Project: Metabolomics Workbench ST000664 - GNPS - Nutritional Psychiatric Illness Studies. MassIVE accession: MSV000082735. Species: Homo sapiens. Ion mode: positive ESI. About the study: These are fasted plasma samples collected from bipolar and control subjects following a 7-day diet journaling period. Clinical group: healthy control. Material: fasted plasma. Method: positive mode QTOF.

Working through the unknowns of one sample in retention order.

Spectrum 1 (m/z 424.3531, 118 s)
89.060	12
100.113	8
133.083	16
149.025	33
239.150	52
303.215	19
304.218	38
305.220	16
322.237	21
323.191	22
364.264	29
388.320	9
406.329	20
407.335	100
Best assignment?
Low-mass fragments fit 100.113 C6H14N+, 89.060 C4H9O2+.

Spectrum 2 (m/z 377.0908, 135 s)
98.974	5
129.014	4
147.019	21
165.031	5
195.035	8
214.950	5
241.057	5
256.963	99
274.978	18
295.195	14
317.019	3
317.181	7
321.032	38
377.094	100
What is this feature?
Reads as iron adduct ion (FeC17H23NO5+). (p = 0.82)

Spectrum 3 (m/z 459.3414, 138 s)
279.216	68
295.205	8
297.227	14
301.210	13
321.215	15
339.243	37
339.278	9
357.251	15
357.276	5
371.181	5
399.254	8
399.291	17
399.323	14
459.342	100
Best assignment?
Precursor loses C2H4O2 to 399.323. Ranked ion formulas (unconfirmed): C24H47N2O6+ (score 0.08, explains 57%).

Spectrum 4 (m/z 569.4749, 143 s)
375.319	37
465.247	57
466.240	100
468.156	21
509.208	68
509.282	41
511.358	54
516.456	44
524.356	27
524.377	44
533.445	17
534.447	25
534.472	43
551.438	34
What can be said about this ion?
Ion formula C34H65O6+; adduct and structure open. This ion alone may not settle the call.

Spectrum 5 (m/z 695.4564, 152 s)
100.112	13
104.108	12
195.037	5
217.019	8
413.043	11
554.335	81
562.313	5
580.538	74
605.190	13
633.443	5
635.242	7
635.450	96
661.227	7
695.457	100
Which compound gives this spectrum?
Low-mass fragments fit 104.108 C5H14NO+, 100.112 C6H14N+.

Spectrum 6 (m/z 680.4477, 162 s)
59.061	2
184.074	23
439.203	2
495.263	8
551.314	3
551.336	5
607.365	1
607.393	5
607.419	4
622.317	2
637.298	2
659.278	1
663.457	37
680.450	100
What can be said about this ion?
Best ion formula, uncertain: C34H67NO10P+. A better scan would help confirm this.

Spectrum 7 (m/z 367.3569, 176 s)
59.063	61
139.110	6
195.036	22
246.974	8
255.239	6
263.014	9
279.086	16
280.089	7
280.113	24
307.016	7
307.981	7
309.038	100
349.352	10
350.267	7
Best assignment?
Best ion formula, uncertain: C24H47O2+. Much of the strong signal is not assigned to this ion.

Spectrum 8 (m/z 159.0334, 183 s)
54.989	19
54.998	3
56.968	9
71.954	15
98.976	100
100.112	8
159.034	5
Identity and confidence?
Reads as inorganic or metal-containing ion. (p = 0.80)

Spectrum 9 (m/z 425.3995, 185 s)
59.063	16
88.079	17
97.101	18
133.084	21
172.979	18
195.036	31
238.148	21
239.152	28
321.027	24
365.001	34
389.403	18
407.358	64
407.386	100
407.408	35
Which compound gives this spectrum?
Low-mass fragments fit 97.101 C7H13+.

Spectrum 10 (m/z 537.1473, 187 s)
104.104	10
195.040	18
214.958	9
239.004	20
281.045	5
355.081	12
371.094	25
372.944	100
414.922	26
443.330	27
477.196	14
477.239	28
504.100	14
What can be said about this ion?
Reads as siloxane background ion. A better scan would help confirm this. (p = 0.93)

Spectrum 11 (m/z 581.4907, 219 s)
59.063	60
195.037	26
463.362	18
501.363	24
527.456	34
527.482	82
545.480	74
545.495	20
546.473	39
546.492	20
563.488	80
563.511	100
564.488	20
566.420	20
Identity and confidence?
Best ion formula, uncertain: C39H65O3+.

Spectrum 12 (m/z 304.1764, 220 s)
69.035	6
98.976	6
111.119	5
113.060	100	C6H9O2+ (C8H17NO4 lost)
199.167	3
199.898	2
212.237	2
262.981	4
263.005	2
269.161	2
287.149	21	C14H23O6+ (NH3 lost)
287.205	3
287.228	4
304.174	29	C14H26NO6+ (precursor)
Best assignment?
Best ion formula, uncertain: C14H26NO6+. A better scan would help confirm this. (p = 0.55)

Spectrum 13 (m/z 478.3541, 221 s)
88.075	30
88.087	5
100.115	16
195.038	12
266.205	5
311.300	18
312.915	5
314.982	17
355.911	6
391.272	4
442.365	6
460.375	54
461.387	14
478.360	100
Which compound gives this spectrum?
Low-mass fragments fit 88.087 C3H10N3+, 88.075 C4H10NO+.

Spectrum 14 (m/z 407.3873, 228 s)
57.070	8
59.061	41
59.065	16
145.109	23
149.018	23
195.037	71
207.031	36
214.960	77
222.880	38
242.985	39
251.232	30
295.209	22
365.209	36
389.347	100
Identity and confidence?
Low-mass fragments fit 145.109 C5H13N4O+, 59.061 C2H7N2+, 57.070 C4H9+.

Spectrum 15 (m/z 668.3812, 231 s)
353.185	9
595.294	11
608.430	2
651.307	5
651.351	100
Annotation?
Ranked ion formulas (unconfirmed): C35H60NO7P2+ (score 0.15, explains 84%).

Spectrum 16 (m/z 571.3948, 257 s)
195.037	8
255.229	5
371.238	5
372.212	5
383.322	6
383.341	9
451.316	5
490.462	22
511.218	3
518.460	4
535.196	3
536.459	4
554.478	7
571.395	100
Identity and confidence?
Best ion formula, uncertain: C33H56NaO6+. This ion alone may not settle the call.

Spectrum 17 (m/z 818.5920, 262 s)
184.073	16	C5H15NO4P+
371.069	1
524.393	1
624.469	1
635.481	1
714.402	1
725.195	1
758.367	2
760.590	1	C42H83NO8P+ (C2H2O2 lost)
800.457	1
800.578	20	C44H83NO9P+ (H2O lost)
800.643	1
815.951	2
818.588	100	C44H85NO10P+ (precursor)
Annotation?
A weak lead: PC 36:2;O2, C44H84NO10P, [M+H]+. A better scan would help confirm this. (p = 0.60)

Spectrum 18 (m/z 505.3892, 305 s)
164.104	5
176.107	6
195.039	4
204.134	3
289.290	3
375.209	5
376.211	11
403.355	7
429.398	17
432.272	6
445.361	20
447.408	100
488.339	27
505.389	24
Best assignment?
Best ion formula, uncertain: C31H53O5+. A better scan would help confirm this. Much of the strong signal is not assigned to this ion.

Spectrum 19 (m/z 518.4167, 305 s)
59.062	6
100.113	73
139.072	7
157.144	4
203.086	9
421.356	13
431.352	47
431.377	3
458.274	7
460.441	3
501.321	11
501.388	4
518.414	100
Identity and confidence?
Low-mass fragments fit 157.144 C7H17N4+, 100.113 C6H14N+. Ranked ion formulas (unconfirmed): C27H56N3O6+ (score 0.20, explains 65%).

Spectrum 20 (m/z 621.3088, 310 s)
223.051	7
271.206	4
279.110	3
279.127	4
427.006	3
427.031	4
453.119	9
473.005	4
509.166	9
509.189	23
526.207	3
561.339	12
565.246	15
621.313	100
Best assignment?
Best ion formula, uncertain: C33H51O7P2+. A better scan would help confirm this.

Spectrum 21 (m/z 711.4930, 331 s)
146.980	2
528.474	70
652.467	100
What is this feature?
Best ion formula, uncertain: C42H67N2O7+. This ion alone may not settle the call.

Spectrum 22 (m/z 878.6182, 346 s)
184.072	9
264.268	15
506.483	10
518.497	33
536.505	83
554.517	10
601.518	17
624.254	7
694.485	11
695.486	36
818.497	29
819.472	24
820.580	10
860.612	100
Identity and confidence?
Precursor loses H2O to 860.612, C12H20O10 to 554.517.

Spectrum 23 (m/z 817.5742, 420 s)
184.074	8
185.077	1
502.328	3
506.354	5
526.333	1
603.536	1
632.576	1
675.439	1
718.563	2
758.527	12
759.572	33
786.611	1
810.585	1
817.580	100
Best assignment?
Best ion formula, uncertain: C44H83NO10P+. What was isolated is the M+1 isotope of that ion.

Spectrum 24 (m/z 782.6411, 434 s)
184.075	68	C5H15NO4P+
598.556	8	C40H72NO2+ (C6H17O4P lost)
599.558	56
641.553	8
722.542	9
723.546	100
Annotation?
Best ion formula, uncertain: C46H89NO6P+. (p = 0.63)

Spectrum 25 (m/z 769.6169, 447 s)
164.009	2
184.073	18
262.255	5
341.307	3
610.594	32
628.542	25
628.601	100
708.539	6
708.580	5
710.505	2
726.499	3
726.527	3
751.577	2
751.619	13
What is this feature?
Best ion formula, uncertain: C44H86N2O6P+. A better scan would help confirm this.

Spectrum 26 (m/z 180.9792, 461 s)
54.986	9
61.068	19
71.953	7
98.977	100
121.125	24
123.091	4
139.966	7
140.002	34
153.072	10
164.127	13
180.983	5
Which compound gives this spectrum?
Reads as iron adduct ion (FeC4H8NO2Na+). (p = 0.76)

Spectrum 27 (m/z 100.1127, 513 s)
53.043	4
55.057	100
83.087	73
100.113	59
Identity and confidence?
Ion formula C6H14N+; adduct and structure open.

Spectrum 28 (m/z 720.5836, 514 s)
161.135	10
184.072	10
369.350	95
404.324	34
422.328	10
432.358	15
450.362	8
579.532	100	C35H72NaO4+ (C10H7N lost)
579.562	29
580.418	8
605.542	13	C38H71NO4+•
642.553	8
685.561	14
703.575	8
Which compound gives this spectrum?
Best ion formula, uncertain: C45H79NNaO4+. This ion alone may not settle the call. (p = 0.63)

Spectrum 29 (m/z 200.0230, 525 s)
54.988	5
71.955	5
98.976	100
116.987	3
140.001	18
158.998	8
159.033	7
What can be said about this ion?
Reads as calcium adduct ion (CaC6H10NO4+). (p = 0.80)
